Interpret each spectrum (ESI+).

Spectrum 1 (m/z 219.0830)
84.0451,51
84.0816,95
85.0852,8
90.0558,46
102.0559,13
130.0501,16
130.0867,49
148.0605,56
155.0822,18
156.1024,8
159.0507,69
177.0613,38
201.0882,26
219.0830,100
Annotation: No annotation. RT = 34 s

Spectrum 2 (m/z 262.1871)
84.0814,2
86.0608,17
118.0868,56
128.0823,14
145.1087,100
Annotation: Fragments with one fitting formula: 145.1087 C5H13N4O+, 128.0823 C5H10N3O+. RT = 36 s

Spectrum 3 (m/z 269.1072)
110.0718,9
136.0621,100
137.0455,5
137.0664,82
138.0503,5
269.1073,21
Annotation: C10H14N5O4+; most likely C10H13N5O4 as [M+H]+. No structure assigned. The selected precursor is its M+1 isotope peak. Estimated probability 0.73. RT = 48 s

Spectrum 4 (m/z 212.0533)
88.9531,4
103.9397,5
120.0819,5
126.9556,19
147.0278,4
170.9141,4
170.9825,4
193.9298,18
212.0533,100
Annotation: Ion formula C7H11NNaO5+; adduct and structure open. Another ion of the same compound would help confirm this. RT = 50 s

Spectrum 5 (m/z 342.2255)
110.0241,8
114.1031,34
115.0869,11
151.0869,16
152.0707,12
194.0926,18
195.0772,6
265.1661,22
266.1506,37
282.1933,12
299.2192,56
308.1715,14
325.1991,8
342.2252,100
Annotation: Precursor loses NH3 to 325.1991, HNCO to 299.2192. Fragments with one fitting formula: 151.0869 C8H11N2O+, 115.0869 C5H11N2O+, 114.1031 C5H12N3+, 110.0241 C5H4NO2+. RT = 71 s

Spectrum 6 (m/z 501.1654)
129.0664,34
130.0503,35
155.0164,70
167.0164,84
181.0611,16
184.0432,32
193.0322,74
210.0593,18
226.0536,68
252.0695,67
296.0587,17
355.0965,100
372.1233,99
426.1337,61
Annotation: Tentative formulas, best first: C20H29N4O9S+ 0.22. Precursor loses C2H5NO2 to 426.1337, C5H7NO3 to 372.1233. Fragments with one fitting formula: 130.0503 C5H8NO3+, 129.0664 C5H9N2O2+. RT = 152 s

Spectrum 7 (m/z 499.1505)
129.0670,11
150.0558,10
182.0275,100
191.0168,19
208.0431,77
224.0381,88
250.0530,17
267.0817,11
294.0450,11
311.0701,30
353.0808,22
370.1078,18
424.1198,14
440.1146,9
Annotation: Tentative formulas, best first: C20H27N4O9S+ 0.10. Precursor loses C2H5NO2 to 424.1198, C5H7NO3 to 370.1078. Fragments with one fitting formula: 129.0670 C5H9N2O2+. RT = 153 s

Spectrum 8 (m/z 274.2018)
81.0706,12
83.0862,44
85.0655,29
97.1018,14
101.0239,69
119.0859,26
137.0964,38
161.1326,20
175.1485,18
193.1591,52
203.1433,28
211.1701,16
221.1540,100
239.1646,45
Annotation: C14H28NO4+; most likely C14H24O4 as [M+NH4]+. No structure assigned. Estimated probability 0.89. RT = 280 s.
Possible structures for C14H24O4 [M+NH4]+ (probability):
  4-dec-9-enoxy-4-oxobutanoic acid, C=CCCCCCCCCOC(=O)CCC(=O)O, p=0.14
  not listed, p=0.86

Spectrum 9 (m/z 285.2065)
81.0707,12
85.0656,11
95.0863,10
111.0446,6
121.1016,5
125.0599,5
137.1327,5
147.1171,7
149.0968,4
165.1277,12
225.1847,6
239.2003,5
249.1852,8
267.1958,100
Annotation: Tentatively the lipid FA 16:2;O2 (C16H28O4, [M+H]+). Estimated probability 0.53. RT = 302 s

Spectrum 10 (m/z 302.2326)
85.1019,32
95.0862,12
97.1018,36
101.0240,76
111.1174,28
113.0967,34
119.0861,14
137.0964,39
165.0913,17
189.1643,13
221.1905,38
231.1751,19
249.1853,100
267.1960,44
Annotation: [M+NH4]+ of C16H28O4; a weak lead is Koninginin A, CCCCCCC1OC23OC1CCC2C(O)CCC3O or something close to it. Estimated probability 0.55. RT = 318 s.
Possible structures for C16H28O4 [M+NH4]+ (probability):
  Koninginin A, CCCCCCC1OC23OC1CCC2C(O)CCC3O, p=0.27
  not listed, p=0.73

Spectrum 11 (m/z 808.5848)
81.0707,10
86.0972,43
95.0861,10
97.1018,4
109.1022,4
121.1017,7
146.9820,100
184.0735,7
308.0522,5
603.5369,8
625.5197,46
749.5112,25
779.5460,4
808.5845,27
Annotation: C44H84NNaO8P+; most likely C44H84NO8P as [M+Na]+. No structure assigned. Estimated probability 0.72. RT = 560 s

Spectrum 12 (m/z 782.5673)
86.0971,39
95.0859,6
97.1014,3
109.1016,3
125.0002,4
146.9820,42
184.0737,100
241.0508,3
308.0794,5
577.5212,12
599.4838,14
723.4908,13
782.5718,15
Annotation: Ion formula probably C42H82NNaO8P+. Estimated probability 0.64. RT = 560 s

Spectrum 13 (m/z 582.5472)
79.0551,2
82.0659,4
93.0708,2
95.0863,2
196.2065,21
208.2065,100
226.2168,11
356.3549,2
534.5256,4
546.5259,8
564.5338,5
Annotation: Tentatively the lipid Cer 36:1;O3 (C36H71NO4, [M+H]+). Estimated probability 0.67. RT = 633 s

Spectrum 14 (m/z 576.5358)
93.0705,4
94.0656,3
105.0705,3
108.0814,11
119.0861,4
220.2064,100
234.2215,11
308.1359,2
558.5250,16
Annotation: C37H70NO3+; most likely C37H69NO3 as [M+H]+. No structure assigned. Estimated probability 0.78. RT = 635 s

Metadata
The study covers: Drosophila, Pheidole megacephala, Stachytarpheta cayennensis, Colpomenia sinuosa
MS platform: Q Exactive
Material: insect
Method: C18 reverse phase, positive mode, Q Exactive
Latitude and longitude as deposited: 21.64 N, 158.06 W
Extract: methanol-water (4:1)
Title: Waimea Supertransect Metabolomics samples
